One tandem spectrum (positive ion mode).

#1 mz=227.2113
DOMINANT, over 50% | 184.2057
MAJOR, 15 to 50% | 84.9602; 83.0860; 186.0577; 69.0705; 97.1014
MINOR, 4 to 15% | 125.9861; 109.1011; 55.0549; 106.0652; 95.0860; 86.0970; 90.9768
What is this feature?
Likely formula C13H26N2O ([M+H]+, ion C13H27N2O+). (p = 0.70). Elutes at 195 s.
Fragment ions: 55.0549: C4H7+; 69.0705: C5H9+; 83.0860: C6H11+; 86.0970: C5H12N+; 95.0860: C7H11+; 97.1014: C7H13+; 106.0652: C7H8N+; 109.1011: C8H13+; 184.2057: C12H26N+

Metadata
Sample origin: Homo sapiens
Instrument: Q-Exactive MS
Study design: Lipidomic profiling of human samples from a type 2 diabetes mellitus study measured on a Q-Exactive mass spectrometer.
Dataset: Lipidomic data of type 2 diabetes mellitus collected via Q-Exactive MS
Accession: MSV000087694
